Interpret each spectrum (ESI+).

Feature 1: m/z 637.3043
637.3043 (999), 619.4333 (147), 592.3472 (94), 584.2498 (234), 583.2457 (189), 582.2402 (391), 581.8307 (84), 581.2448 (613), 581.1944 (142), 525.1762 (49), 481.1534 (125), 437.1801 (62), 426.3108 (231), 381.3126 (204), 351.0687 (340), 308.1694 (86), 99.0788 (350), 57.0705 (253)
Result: Best ion formula, uncertain: C23H46N6NaO13+. A better scan would help confirm this. Observed at 7.2 min.

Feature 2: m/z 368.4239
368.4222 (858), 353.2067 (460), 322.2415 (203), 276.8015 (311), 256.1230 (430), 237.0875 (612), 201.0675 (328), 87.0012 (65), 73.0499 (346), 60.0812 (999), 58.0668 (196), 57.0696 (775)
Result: Low-mass fragments fit 60.0812 C3H10N+, 57.0696 C4H9+. Observed at 7.2 min.

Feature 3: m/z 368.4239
273.2743 (36), 224.1189 (133), 129.0673 (181), 97.9817 (67), 86.0606 (64), 73.0474 (143), 60.0807 (999, C3H10N+), 60.0564 (63), 57.0702 (237, C4H9+)
Result: Composition C25H54N+; not identified further. A better scan would help confirm this. Confidence 0.95. Observed at 7.3 min.
Candidates for C25H54N [M]+, with the chance of each: docosyl(trimethyl)azanium, CCCCCCCCCCCCCCCCCCCCCC[N+](C)(C)C: 30%; not listed: 70%

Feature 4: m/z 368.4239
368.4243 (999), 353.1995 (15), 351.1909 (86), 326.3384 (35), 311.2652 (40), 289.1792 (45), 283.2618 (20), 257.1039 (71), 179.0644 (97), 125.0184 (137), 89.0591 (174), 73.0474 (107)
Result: Best ion formula, uncertain: C25H54N+. A better scan would help confirm this. Observed at 7.3 min.

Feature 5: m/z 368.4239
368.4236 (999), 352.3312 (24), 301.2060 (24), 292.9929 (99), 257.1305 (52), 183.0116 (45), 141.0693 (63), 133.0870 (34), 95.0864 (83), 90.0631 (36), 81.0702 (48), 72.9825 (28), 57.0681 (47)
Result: Composition C25H54N+; not identified further. A better scan would help confirm this. Observed at 7.2 min.

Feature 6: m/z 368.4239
183.0791 (75), 153.0737 (113), 152.0643 (68), 69.9506 (97), 60.0807 (999, C3H10N+), 58.0658 (225, C3H8N+), 57.0713 (141)
Result: Composition C25H54N+; not identified further. A better scan would help confirm this. Confidence 0.94. Observed at 7.2 min.
Candidates for C25H54N [M]+, with the chance of each: docosyl(trimethyl)azanium, CCCCCCCCCCCCCCCCCCCCCC[N+](C)(C)C: 30%; not listed: 70%

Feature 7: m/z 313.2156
234.1001 (51), 178.0821 (57), 171.0764 (111), 167.0857 (413, C13H11+ loss of C8H18O2), 166.0773 (143, C13H10+•), 157.0635 (188), 128.0614 (434, C10H8+•), 117.0833 (105), 117.0716 (415), 105.0701 (581, C8H9+), 92.0608 (25), 91.0534 (396, C7H7+), 88.0782 (82), 81.0705 (158, C6H9+), 69.0698 (201, C5H9+), 55.0549 (999, C4H7+)
Result: Best ion formula, uncertain: C21H29O2+. Confidence 0.72. Observed at 7.3 min.

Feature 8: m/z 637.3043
592.3842 (159), 582.5099 (67), 582.2419 (196), 581.2498 (305), 526.1805 (487), 525.1788 (833, C15H30N6NaO13+ loss of C8H16), 512.2261 (179), 507.2245 (240), 478.7930 (90), 477.9492 (31), 413.0648 (66), 394.0923 (455), 393.0859 (587), 361.8926 (70), 338.0290 (438), 337.0234 (999), 296.1079 (103), 295.1045 (413), 285.1190 (324), 207.1216 (216), 196.1305 (430, C9H19NNaO2+), 112.0398 (402, C5H6NO2+), 87.0448 (619, C4H7O2+), 59.0485 (444, C3H7O+)
Result: [M+Na]+ of C23H46N6O13; a weak lead is Neomycin, NCC1OC(OC2C(CO)OC(OC3C(O)C(N)CC(N)C3OC3OC(CN)C(O)C(O)C3N)C2O)C(N)C(O)C1O or something close to it. A better scan would help confirm this. Confidence 0.55. Observed at 7.2 min.
Candidates for C23H46N6O13 [M+Na]+, with the chance of each: Neomycin, NCC1OC(OC2C(CO)OC(OC3C(O)C(N)CC(N)C3OC3OC(CN)C(O)C(O)C3N)C2O)C(N)C(O)C1O: 55%; not listed: 45%

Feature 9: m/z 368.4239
86.0960 (102, C5H12N+), 81.0704 (235), 78.0333 (56), 73.0478 (136), 60.0800 (999, C3H10N+), 58.0643 (21), 57.0704 (56, C4H9+)
Result: [M]+ of C25H54N; a weak lead is docosyl(trimethyl)azanium, CCCCCCCCCCCCCCCCCCCCCC[N+](C)(C)C or something close to it. Confidence 0.52. Observed at 7.2 min.
Candidates for C25H54N [M]+, with the chance of each: docosyl(trimethyl)azanium, CCCCCCCCCCCCCCCCCCCCCC[N+](C)(C)C: 38%; not listed: 62%

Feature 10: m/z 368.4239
368.4227 (789, C25H54N+ precursor), 202.8164 (125), 199.1087 (410), 195.1147 (99), 171.1171 (22), 155.9846 (137), 121.0643 (58), 113.9644 (79), 111.9681 (152), 109.9849 (53), 108.9895 (84), 97.1010 (290, C7H13+), 81.9490 (47), 67.0540 (121), 61.0826 (120), 60.0808 (999, C3H10N+), 58.0725 (155), 57.0706 (370, C4H9+)
Result: Best ion formula, uncertain: C25H54N+. Likely class: Organonitrogen compounds. A better scan would help confirm this. Confidence 0.75. Observed at 7.2 min.
Candidates for C25H54N [M]+, with the chance of each: methyltrioctylammonium, CCCCCCCC[N+](C)(CCCCCCCC)CCCCCCCC: 18%; not listed: 82%

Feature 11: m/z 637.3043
394.0845 (115), 337.0871 (33), 337.0263 (186), 331.1706 (88), 239.0432 (145), 165.0213 (91), 147.1131 (91, C6H15N2O2+), 141.0698 (318, C11H9+), 91.0539 (115, C7H7+), 82.0719 (97), 57.0705 (999, C4H9+), 55.0539 (45, C4H7+)
Result: [M+Na]+ of C23H46N6O13; a weak lead is Neomycin, NCC1OC(OC2C(CO)OC(OC3C(O)C(N)CC(N)C3OC3OC(CN)C(O)C(O)C3N)C2O)C(N)C(O)C1O or something close to it. A better scan would help confirm this. Confidence 0.55. Observed at 7.2 min.
Candidates for C23H46N6O13 [M+Na]+, with the chance of each: Neomycin, NCC1OC(OC2C(CO)OC(OC3C(O)C(N)CC(N)C3OC3OC(CN)C(O)C(O)C3N)C2O)C(N)C(O)C1O: 55%; not listed: 45%

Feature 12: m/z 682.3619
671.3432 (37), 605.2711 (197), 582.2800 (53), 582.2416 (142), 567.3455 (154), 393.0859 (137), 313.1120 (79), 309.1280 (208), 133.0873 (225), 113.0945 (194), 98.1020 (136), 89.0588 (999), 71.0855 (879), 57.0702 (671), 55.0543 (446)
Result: Low-mass fragments fit 89.0588 C4H9O2+, 71.0855 C5H11+, 57.0702 C4H9+, 55.0543 C4H7+. Observed at 7.2 min.

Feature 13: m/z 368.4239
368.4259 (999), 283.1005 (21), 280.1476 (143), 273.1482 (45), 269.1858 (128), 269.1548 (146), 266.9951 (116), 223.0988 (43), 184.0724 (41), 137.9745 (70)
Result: Best ion formula, uncertain: C25H54N+. A better scan would help confirm this. Observed at 7.2 min.

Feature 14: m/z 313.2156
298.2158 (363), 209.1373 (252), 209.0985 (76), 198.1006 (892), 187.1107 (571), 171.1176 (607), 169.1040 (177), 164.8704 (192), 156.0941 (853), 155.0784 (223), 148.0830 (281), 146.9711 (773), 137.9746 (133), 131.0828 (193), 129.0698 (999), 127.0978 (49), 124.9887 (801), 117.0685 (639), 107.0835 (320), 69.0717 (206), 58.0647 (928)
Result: Likely formula C21H28O2 ([M+H]+, ion C21H29O2+). Much of the strong signal is not assigned to this ion. Observed at 7.2 min.

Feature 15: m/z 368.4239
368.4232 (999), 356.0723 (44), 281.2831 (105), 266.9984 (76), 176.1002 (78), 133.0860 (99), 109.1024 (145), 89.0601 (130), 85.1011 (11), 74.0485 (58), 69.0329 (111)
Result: Best ion formula, uncertain: C25H54N+. A better scan would help confirm this. Observed at 7.3 min.

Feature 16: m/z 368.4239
222.9329 (96), 179.0895 (136), 97.9782 (34), 95.0865 (235), 72.9378 (276), 71.0844 (299), 60.0799 (999, C3H10N+), 57.0705 (378, C4H9+), 55.0533 (447, C4H7+)
Result: Composition C25H54N+; not identified further. A better scan would help confirm this. Confidence 0.92. Observed at 7.3 min.
Candidates for C25H54N [M]+, with the chance of each: docosyl(trimethyl)azanium, CCCCCCCCCCCCCCCCCCCCCC[N+](C)(C)C: 30%; methyltrioctylammonium, CCCCCCCC[N+](C)(CCCCCCCC)CCCCCCCC: 5%; not listed: 65%

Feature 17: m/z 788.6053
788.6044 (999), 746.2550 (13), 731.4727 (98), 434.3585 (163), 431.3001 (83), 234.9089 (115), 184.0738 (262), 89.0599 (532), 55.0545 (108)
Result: Low-mass fragments fit 89.0599 C4H9O2+, 55.0545 C4H7+. Observed at 7.2 min.

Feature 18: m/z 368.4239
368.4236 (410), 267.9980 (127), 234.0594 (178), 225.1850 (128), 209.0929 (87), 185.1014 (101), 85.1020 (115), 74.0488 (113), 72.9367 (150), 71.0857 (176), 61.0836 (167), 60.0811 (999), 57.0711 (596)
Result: Composition C25H54N+; not identified further. A better scan would help confirm this. Observed at 7.3 min.

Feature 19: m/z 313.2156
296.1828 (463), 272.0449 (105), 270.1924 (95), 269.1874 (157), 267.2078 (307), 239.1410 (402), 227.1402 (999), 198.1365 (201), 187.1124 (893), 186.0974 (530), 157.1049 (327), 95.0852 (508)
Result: Best ion formula, uncertain: C21H29O2+. Observed at 7.3 min.

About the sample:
Mass spectrometer: 6545 Q-TOF LC/MS
Method: Agilent 6545 Q-TOF LC/MS
Run type: blank
Project: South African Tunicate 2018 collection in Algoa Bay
